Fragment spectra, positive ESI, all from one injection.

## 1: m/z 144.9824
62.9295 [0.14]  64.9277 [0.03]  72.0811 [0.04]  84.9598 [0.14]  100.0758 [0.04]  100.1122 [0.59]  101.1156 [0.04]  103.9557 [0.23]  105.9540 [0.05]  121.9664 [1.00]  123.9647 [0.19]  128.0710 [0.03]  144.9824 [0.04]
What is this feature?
Likely inorganic or metal-containing ion. A better scan would help confirm this. Estimated probability 0.78. Elutes at 278 s.

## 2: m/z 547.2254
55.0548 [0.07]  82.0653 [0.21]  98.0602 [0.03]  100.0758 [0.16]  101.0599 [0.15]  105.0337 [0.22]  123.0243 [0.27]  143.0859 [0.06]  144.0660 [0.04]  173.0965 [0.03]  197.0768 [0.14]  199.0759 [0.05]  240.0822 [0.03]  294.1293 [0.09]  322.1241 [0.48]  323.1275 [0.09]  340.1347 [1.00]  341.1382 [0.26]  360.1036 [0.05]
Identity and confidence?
Small ions: 143.0859 C11H11+, 101.0599 C5H9O2+, 100.0758 C5H10NO+, 82.0653 C5H8N+, 55.0548 C4H7+. Elutes at 284 s.

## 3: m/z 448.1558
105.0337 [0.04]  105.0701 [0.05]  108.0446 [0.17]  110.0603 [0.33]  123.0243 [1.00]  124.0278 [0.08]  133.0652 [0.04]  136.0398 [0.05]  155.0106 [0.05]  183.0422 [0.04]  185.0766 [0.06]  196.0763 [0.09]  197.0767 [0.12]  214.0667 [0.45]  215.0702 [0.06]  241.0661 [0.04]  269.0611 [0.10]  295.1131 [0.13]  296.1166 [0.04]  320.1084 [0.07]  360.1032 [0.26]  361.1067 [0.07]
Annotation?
Ion formula probably C26H23FNO5+. Estimated probability 0.72. Elutes at 284 s.
Peak assignments: m/z 214.0667 C13H9FNO+; m/z 197.0767 C14H10F+; m/z 185.0766 C13H10F+; m/z 123.0243 C7H4FO+; m/z 110.0603 C6H8NO+; m/z 108.0446 C6H6NO+; m/z 105.0701 C8H9+

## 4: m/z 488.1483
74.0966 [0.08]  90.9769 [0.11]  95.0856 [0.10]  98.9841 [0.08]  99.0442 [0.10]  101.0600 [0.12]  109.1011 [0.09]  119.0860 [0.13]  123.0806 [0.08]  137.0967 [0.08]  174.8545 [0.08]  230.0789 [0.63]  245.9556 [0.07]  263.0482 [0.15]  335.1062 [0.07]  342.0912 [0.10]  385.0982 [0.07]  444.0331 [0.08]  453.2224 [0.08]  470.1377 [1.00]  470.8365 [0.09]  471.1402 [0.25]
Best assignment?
Mass differences fit H2O to 470.1377. Small ions: 137.0967 C9H13O+, 123.0806 C8H11O+, 119.0860 C9H11+, 109.1011 C8H13+, 101.0600 C5H9O2+, 99.0442 C5H7O2+, 95.0856 C7H11+, 74.0966 C4H12N+. Candidate ion formulas, none certain: C19H32NNaO8PS+, score 0.24. Elutes at 285 s.

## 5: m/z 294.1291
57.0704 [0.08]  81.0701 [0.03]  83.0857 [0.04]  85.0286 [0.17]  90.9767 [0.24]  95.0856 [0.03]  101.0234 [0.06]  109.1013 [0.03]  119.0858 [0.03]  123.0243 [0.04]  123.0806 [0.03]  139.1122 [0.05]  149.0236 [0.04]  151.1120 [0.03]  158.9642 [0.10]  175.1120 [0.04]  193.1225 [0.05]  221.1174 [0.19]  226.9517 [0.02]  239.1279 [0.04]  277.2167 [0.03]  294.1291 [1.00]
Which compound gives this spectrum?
Ion formula probably C19H17FNO+. Possibly formed in the source. Elutes at 285 s.

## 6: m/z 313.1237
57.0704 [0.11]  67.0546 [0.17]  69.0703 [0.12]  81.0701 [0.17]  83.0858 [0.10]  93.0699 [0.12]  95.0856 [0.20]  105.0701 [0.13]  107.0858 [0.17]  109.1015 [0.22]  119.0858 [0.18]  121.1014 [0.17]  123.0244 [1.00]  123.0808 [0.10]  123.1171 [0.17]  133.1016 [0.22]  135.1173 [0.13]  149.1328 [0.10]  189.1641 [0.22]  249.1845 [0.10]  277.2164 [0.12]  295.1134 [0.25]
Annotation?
Mass differences fit H2O to 295.1134. Small ions: 149.1328 C11H17+, 135.1173 C10H15+, 133.1016 C10H13+, 123.1171 C9H15+, 123.0808 C8H11O+, 121.1014 C9H13+, 119.0858 C9H11+, 109.1015 C8H13+, 107.0858 C8H11+, 105.0701 C8H9+, 95.0856 C7H11+, 93.0699 C7H9+, 83.0858 C6H11+, 81.0701 C6H9+, 69.0703 C5H9+, 67.0546 C5H7+, 57.0704 C4H9+. Candidate ion formulas, none certain: C17H22NaO2S+, score 0.12. Elutes at 286 s.

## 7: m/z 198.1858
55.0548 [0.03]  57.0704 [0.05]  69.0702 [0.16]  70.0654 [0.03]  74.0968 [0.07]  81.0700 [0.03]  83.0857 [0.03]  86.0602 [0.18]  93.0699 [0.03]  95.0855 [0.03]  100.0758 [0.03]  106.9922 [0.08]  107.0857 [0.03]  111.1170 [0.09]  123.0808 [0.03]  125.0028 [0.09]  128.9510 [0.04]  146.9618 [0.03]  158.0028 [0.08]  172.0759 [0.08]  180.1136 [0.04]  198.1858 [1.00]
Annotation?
Ion formula probably C12H24NO+. Estimated probability 0.84. Elutes at 287 s.
Peak assignments: m/z 198.1858 precursor; m/z 111.1170 C8H15+ (C4H9NO lost); m/z 107.0857 C8H11+ (C4H13NO lost); m/z 100.0758 C5H10NO+ (C7H14 lost); m/z 95.0855 C7H11+; m/z 93.0699 C7H9+; m/z 86.0602 C4H8NO+; m/z 83.0857 C6H11+; m/z 81.0700 C6H9+; m/z 74.0968 C4H12N+; m/z 70.0654 C4H8N+; m/z 69.0702 C5H9+; m/z 57.0704 C4H9+; m/z 55.0548 C4H7+
Structure candidates for C12H23NO [M+H]+, most likely first: Azacyclotridecan-2-one, O=C1CCCCCCCCCCCN1 0.26; not listed 0.74

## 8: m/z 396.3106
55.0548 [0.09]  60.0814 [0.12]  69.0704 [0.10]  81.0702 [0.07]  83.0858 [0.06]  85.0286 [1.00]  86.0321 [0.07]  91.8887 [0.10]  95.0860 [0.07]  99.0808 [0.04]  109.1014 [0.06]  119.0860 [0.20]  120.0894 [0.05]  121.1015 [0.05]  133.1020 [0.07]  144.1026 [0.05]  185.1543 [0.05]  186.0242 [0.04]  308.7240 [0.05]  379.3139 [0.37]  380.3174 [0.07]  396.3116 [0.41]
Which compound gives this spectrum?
Likely the lipid CAR 16:2 (C23H42NO4, [M]+). Estimated probability 0.74. Elutes at 287 s.
Peak assignments: m/z 396.3116 precursor; m/z 185.1543 C11H21O2+; m/z 144.1026 C7H14NO2+; m/z 133.1020 C10H13+; m/z 121.1015 C9H13+; m/z 119.0860 C9H11+; m/z 109.1014 C8H13+; m/z 99.0808 C6H11O+; m/z 95.0860 C7H11+; m/z 85.0286 C4H5O2+; m/z 83.0858 C6H11+; m/z 81.0702 C6H9+; m/z 69.0704 C5H9+; m/z 60.0814 C3H10N+; m/z 55.0548 C4H7+

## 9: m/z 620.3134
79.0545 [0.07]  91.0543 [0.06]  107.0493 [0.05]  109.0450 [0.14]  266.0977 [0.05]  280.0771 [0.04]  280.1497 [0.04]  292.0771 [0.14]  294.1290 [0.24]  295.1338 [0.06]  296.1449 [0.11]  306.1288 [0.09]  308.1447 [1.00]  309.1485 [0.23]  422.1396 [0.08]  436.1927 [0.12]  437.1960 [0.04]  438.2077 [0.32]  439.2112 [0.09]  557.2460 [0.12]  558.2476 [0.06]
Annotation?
C35H43FN3O6+; most likely C35H39FN2O6 as [M+NH4]+. No structure assigned. Estimated probability 0.81. Elutes at 288 s.
Peak assignments: m/z 557.2460 C33H34FN2O5+ (C2H9NO lost); m/z 436.1927 C26H27FNO4+; m/z 422.1396 C24H21FNO5+; m/z 109.0450 C7H6F+; m/z 107.0493 C7H7O+; m/z 91.0543 C7H7+; m/z 79.0545 C6H7+

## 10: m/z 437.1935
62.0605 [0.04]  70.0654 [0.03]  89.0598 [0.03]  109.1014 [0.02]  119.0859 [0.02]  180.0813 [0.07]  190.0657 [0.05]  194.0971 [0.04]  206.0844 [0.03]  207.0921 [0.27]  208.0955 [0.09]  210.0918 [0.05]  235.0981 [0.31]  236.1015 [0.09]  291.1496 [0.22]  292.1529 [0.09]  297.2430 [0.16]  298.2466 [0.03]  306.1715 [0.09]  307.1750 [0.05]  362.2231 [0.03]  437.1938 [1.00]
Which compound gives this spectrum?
Ion formula probably C24H30NaO6+. A better scan would help confirm this. Elutes at 289 s.

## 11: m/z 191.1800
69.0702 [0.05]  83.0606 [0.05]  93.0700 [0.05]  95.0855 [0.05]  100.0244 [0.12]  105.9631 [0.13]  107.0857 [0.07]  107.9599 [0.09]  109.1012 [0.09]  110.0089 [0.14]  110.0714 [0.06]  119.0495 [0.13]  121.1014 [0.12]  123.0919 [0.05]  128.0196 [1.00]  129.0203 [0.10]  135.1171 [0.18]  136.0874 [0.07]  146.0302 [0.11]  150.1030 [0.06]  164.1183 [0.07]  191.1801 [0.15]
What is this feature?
Ion formula probably C14H23+. Much of the strong signal is not assigned to this ion. Elutes at 290 s.

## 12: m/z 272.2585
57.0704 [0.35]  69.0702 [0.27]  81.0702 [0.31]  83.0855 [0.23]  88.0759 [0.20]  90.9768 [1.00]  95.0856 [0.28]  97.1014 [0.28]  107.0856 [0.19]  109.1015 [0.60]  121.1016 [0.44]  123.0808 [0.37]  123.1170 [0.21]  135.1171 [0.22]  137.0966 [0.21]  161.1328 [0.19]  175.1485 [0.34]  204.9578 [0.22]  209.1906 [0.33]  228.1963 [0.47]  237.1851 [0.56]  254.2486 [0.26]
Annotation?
Ion formula probably C16H34NO2+. Estimated probability 0.83. Elutes at 291 s.
Peak assignments: m/z 254.2486 C16H32NO+ (H2O lost); m/z 228.1963 C13H26NO2+ (C3H8 lost); m/z 209.1906 C14H25O+ (C2H9NO lost); m/z 137.0966 C9H13O+; m/z 135.1171 C10H15+; m/z 123.1170 C9H15+; m/z 123.0808 C8H11O+; m/z 121.1016 C9H13+; m/z 109.1015 C8H13+; m/z 107.0856 C8H11+; m/z 97.1014 C7H13+; m/z 95.0856 C7H11+; m/z 88.0759 C4H10NO+; m/z 83.0855 C6H11+; m/z 81.0702 C6H9+; m/z 69.0702 C5H9+; m/z 57.0704 C4H9+

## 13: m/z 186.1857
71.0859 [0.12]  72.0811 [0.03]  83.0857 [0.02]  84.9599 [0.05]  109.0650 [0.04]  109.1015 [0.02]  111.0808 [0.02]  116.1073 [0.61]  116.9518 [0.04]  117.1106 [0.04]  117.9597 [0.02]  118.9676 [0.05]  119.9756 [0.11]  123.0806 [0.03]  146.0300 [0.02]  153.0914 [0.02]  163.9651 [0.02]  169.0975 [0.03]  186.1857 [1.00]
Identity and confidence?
C11H24NO+; most likely C11H23NO as [M+H]+. No structure assigned. A better scan would help confirm this. Estimated probability 0.74. Elutes at 291 s.
Peak assignments: m/z 186.1857 precursor; m/z 116.1073 C6H14NO+ (C5H10 lost); m/z 72.0811 C4H10N+; m/z 71.0859 C5H11+

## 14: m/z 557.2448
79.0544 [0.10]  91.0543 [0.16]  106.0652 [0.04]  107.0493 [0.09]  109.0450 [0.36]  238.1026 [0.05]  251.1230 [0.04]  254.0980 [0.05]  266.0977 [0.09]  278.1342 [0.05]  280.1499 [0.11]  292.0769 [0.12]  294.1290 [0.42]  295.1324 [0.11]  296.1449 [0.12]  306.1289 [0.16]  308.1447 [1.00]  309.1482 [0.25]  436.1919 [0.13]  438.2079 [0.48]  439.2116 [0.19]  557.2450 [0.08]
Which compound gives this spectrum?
C33H34FN2O5+; most likely C33H33FN2O5 as [M+H]+. No structure assigned. Estimated probability 0.86. Elutes at 291 s.
Peak assignments: m/z 557.2450 precursor; m/z 296.1449 C19H19FNO+; m/z 280.1499 C19H19FN+; m/z 278.1342 C19H17FN+; m/z 254.0980 C16H13FNO+; m/z 251.1230 C18H16F+; m/z 238.1026 C16H13FN+; m/z 109.0450 C7H6F+; m/z 107.0493 C7H7O+; m/z 91.0543 C7H7+; m/z 79.0544 C6H7+
Structure candidates for C33H33FN2O5 [M+H]+, most likely first: CC(C)C1(C(=O)Nc2ccccc2)C(=O)N(CCC2CC(O)CC(=O)O2)C(c2ccc(F)cc2)=C1c1ccccc1 0.16; CC(C)c1c(OC(=O)Nc2ccccc2)c(-c2ccccc2)c(-c2ccc(F)cc2)n1CCC1CC(O)CC(=O)O1 0.05; CC(C)c1c(C(=O)Nc2ccccc2)c(-c2ccccc2O)c(-c2ccc(F)cc2)n1CCC1CC(O)CC(=O)O1 (in silico) 0.03; not listed 0.76

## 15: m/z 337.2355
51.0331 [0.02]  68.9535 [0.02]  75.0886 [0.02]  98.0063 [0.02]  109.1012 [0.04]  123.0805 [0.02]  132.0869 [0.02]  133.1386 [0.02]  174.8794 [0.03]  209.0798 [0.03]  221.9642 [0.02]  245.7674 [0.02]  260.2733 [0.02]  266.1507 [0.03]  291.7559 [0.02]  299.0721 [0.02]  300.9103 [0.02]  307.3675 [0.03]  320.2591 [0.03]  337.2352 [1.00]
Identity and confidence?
Ion formula probably C18H34NaO4+. A better scan would help confirm this. Elutes at 292 s.
